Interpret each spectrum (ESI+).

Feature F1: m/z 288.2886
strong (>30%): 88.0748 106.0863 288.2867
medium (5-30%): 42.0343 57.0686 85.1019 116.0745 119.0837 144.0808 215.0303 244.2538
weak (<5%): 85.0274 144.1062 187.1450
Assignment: Low-mass fragments fit 106.0863 C4H12NO2+, 88.0748 C4H10NO+, 85.1019 C6H13+, 57.0686 C4H9+, 42.0343 C2H4N+.

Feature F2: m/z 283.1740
strong (>30%): 45.0340 [C2H5O+] 89.0602 [C4H9O2+]
medium (5-30%): 69.0433 133.0830 177.0884 177.1083
weak (<5%): 95.0488 114.0588 137.0694 177.1649 253.1317
Assignment: [M+H]+ of C12H26O7; best candidate, uncertain: Hexaethylene glycol, OCCOCCOCCOCCOCCOCCO. The call may need more than this one scan.
Possible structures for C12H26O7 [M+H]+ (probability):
Hexaethylene glycol, OCCOCCOCCOCCOCCOCCO, p=65%
not listed, p=35%

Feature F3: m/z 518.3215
strong (>30%): 104.1072 [C5H14NO+] 459.2477 [C21H41NaO7P+ loss of C3H9N] 518.3215 [C24H50NNaO7P+ (precursor)]
medium (5-30%): 45.0459 60.0792 85.1011 [C6H13+] 86.0975 87.0444 [C4H7O2+] 140.0837 152.0912 [C5H14NO4+] 387.2029
weak (<5%): 155.0647 460.2534 500.4373
Assignment: Tentatively the lipid LPC 16:0 (C24H50NO7P, [M+Na]+).

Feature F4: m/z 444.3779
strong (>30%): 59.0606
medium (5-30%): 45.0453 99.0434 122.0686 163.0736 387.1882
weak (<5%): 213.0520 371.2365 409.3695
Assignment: Tentative formulas, best first: C24H50N3O4+ (79% of fragment height). The first would be C24H49N3O4 as [M+H]+. If C24H50N3O4+: main product ions: 99.0434 C5H7O2+, 59.0606 C2H7N2+.

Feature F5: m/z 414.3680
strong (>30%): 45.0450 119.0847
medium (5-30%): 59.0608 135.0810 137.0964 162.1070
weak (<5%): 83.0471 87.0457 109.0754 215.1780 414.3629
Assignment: Tentative formulas, best first: C23H48N3O3+ (76% of fragment height). The first would be C23H47N3O3 as [M+H]+. If C23H48N3O3+: main product ions: 137.0964 C9H13O+, 135.0810 C9H11O+, 119.0847 C9H11+, 109.0754 C6H9N2+, 59.0608 C2H7N2+.

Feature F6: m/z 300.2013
strong (>30%): 45.0343 [C2H5O+] 89.0595 [C4H9O2+ from *CCOCCO]
medium (5-30%): 99.0423 133.0818 133.0981 159.0822 210.1851
weak (<5%): 73.0623 83.0865 91.0525 109.1001 [C8H13+] 117.0899 195.1228 272.2385
Assignment: Likely Hexaethylene glycol, OCCOCCOCCOCCOCCOCCO (C12H26O7, [M+NH4]+).
Possible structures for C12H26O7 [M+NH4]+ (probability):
Hexaethylene glycol, OCCOCCOCCOCCOCCOCCO, p=88%
not listed, p=12%

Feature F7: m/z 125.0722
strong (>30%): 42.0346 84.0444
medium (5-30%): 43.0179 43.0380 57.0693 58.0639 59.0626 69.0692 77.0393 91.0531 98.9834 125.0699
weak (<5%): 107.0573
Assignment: Low-mass fragments fit 84.0444 C4H6NO+, 77.0393 C6H5+, 69.0692 C5H9+, 57.0693 C4H9+, 43.0179 C2H3O+, 42.0346 C2H4N+.

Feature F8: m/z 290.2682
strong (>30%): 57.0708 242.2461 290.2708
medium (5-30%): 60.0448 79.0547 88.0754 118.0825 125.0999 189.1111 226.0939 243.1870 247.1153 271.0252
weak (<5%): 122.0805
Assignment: Tentative formulas, best first: C16H36NO3+ (55% of fragment height). If C16H36NO3+: assigned ions: 242.2461 C15H32NO+, 122.0805 C4H12NO3+, 88.0754 C4H10NO+, 79.0547 C6H7+, 60.0448 C2H6NO+, 57.0708 C4H9+.

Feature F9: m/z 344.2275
strong (>30%): 45.0339 [C2H5O+] 45.0448 89.0590 [C4H9O2+] 133.0855 [C6H13O3+]
medium (5-30%): 55.0547 [C4H7+] 91.0739 110.1013 115.0740 167.1041 177.1080 210.1834 [C13H24NO+] 221.1335 227.2112 327.2004 [C14H31O8+ loss of NH3]
Assignment: [M+NH4]+ of C14H30O8; best candidate, uncertain: heptaethylene glycol, OCCOCCOCCOCCOCCOCCOCCO. The call may need more than this one scan.
Possible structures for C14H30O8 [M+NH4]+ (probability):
heptaethylene glycol, OCCOCCOCCOCCOCCOCCOCCO, p=59%
not listed, p=41%

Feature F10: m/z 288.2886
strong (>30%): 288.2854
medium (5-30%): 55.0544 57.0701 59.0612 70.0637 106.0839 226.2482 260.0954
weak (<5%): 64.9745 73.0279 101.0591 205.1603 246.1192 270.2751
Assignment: Low-mass fragments fit 73.0279 C3H5O2+, 59.0612 C2H7N2+, 57.0701 C4H9+, 55.0544 C4H7+.

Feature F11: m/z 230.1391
strong (>30%): 230.1385 [C12H16N5+ (precursor)]
medium (5-30%): 44.0498 [C2H6N+] 59.0604 [C2H7N2+] 107.0596 [C6H7N2+] 124.0859 [C6H10N3+] 149.0810 [C7H9N4+ loss of C5H7N]
weak (<5%): 42.0331 [C2H4N+] 71.0472 82.0642 [C5H8N+] 117.0382 148.0882 153.0898 184.2042 209.1360
Assignment: Composition C12H16N5+; not identified further. Likely class: Diazines. This scan alone may not settle the call.

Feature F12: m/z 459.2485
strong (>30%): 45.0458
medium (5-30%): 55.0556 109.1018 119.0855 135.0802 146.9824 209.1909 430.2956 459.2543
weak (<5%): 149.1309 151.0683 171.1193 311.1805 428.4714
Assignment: Low-mass fragments fit 119.0855 C9H11+, 109.1018 C8H13+.

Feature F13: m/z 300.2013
strong (>30%): 45.0345 [C2H5O+] 89.0597 [C4H9O2+ from *CCOCCO] 133.0837
medium (5-30%): 73.0475 73.0639 [C4H9O+] 87.0417 193.1203
weak (<5%): 72.0425 139.0735 170.0617 220.1633 239.1462 283.1763 [C12H27O7+ loss of NH3]
Assignment: Likely Hexaethylene glycol, OCCOCCOCCOCCOCCOCCO (C12H26O7, [M+NH4]+).
Possible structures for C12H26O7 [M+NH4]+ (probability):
Hexaethylene glycol, OCCOCCOCCOCCOCCOCCO, p=89%
not listed, p=11%

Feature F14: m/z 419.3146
strong (>30%): 45.0458 71.0856 [C5H11+] 85.1028 149.0219 [C8H5O3+]
medium (5-30%): 43.0546 [C3H7+] 57.0703 [C4H9+] 72.0907 133.0858 168.0362 183.0611 191.1770 231.1106 375.2357 419.3174 [C26H43O4+ (precursor)]
Assignment: Tentative composition C26H43O4+. The call may need more than this one scan.

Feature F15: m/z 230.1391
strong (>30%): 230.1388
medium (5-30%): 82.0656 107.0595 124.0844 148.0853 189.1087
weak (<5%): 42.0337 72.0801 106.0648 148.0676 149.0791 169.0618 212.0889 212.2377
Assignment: Tentative composition C12H16N5+. The call may need more than this one scan.

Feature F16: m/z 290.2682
strong (>30%): 58.0652 [C3H8N+] 242.2463 [C15H32NO+ loss of CH4O2] 290.2681 [C16H36NO3+ (precursor)]
medium (5-30%): 56.0492 [C3H6N+] 71.0859 [C5H11+] 74.0592 [C3H8NO+] 101.1147 119.0827 122.0805 [C4H12NO3+] 186.0497 206.1362 248.1702 253.1194 272.1236
Assignment: Likely formula C16H35NO3 ([M+H]+, ion C16H36NO3+).

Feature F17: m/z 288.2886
strong (>30%): 43.0546 [C3H7+] 57.0734 71.0863 [C5H11+] 106.0866 [C4H12NO2+] 288.2897 [C17H38NO2+ (precursor)]
medium (5-30%): 55.0539 [C4H7+] 70.0634 85.1016 [C6H13+] 111.0770 123.0793 132.0607 172.1101 195.0621 270.2128
Assignment: Composition C17H38NO2+; not identified further.
Possible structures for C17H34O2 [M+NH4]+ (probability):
Methyl hexadecanoate, CCCCCCCCCCCCCCCC(=O)OC, p=30%
FA 17:0, CCCCCCCCCCCCCCCCC(=O)O, p=11%
methyl 9,13-dimethyltetradecanoate, COC(=O)CCCCCCCC(C)CCCC(C)C, p=5%
not listed, p=54%

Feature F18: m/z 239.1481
strong (>30%): 45.0341 [C2H5O+]
medium (5-30%): 89.0602 [C4H9O2+]
weak (<5%): 79.0555 155.1148
Assignment: [M+H]+ of C10H22O6; best candidate, uncertain: pentaethylene glycol, OCCOCCOCCOCCOCCO. Likely class: Organooxygen compounds.
Possible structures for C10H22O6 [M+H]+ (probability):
pentaethylene glycol, OCCOCCOCCOCCOCCO, p=66%
not listed, p=34%

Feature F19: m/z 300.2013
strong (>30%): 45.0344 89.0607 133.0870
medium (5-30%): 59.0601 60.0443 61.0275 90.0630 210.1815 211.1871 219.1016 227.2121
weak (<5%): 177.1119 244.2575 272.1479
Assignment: Low-mass fragments fit 61.0275 C2H5O2+, 60.0443 C2H6NO+, 59.0601 C2H7N2+, 45.0344 C2H5O+.

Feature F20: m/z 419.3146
strong (>30%): 57.0702 59.0606 71.0861 85.1016 149.0222
medium (5-30%): 41.0391 45.0461 60.0552 83.0851 93.0310 150.0202 167.0316 287.0905
weak (<5%): 419.3143
Assignment: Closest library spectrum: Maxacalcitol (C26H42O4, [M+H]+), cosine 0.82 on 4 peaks; too weak to name it. Low-mass fragments fit 85.1016 C6H13+, 83.0851 C6H11+, 71.0861 C5H11+, 59.0606 C2H7N2+, 57.0702 C4H9+, 41.0391 C3H5+.

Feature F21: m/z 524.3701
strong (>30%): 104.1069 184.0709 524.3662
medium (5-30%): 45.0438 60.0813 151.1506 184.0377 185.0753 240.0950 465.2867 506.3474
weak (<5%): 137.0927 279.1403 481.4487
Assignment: Low-mass fragments fit 104.1069 C5H14NO+, 60.0813 C3H10N+.

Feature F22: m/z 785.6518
strong (>30%): 184.0723 [C5H15NO4P+] 785.6511 [C45H90N2O6P+ (precursor)]
medium (5-30%): 185.0775
weak (<5%): 86.0955
Assignment: Probably SM 40:2;O2, C45H89N2O6P, as [M+H]+.

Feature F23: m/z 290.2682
strong (>30%): 242.2480 [C15H32NO+ loss of CH4O2] 290.2686 [C16H36NO3+ (precursor)]
medium (5-30%): 56.0492 [C3H6N+] 57.0721 68.0503 [C4H6N+] 88.0742 122.0808 [C4H12NO3+] 169.0835 210.2194 228.2238 272.2523
weak (<5%): 100.1071 165.1148 216.9874
Assignment: Likely formula C16H35NO3 ([M+H]+, ion C16H36NO3+).
Possible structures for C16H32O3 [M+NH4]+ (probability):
hydroxyhexadecanoate, CCCCCCCCCCCCCCC(O)C(=O)O, p=15%
not listed, p=85%

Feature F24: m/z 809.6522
strong (>30%): 184.0725 [C5H15NO4P+] 809.6494 [C47H90N2O6P+ (precursor)]
weak (<5%): 104.1058 124.9989 185.0760
Assignment: Likely formula C47H89N2O6P ([M+H]+, ion C47H90N2O6P+).

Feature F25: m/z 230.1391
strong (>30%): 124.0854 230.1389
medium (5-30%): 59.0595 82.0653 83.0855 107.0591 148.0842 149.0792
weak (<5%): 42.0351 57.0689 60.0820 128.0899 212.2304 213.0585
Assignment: Tentative composition C12H16N5+. The call may need more than this one scan.

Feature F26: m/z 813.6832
strong (>30%): 184.0730 [C5H15NO4P+] 813.6830 [C47H94N2O6P+ (precursor)]
Assignment: Probably SM 42:2;O2, C47H93N2O6P, as [M+H]+.

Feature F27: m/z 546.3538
strong (>30%): 184.0725 [C5H15NO4P+]
medium (5-30%): 104.1071 [C5H14NO+] 146.9816 185.0745 186.0797 546.3506 [C28H53NO7P+ (precursor)]
weak (<5%): 60.0801 [C3H10N+] 73.0270 86.0958 89.0580 111.0791 487.2795 [C25H44O7P+ loss of C3H9N] 528.3439
Assignment: Tentatively the lipid LPC 20:3 (C28H52NO7P, [M+H]+).

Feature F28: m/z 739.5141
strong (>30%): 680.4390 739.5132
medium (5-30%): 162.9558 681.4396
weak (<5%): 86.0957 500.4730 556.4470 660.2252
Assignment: Neutral losses: C3H9N to 680.4390. Low-mass fragments fit 86.0957 C5H12N+.

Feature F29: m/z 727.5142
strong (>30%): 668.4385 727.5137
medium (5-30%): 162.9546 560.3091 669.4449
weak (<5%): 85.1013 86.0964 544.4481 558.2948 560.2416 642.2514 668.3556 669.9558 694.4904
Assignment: Neutral losses: C3H9N to 668.4385. Low-mass fragments fit 86.0964 C5H12N+, 85.1013 C6H13+.

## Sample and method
Organism or sample type: Homo sapiens
Instrument: 6545 Q-TOF LC/MS
Title: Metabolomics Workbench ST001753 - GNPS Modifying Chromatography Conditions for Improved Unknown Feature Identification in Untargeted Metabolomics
Tags: GNPS
MassIVE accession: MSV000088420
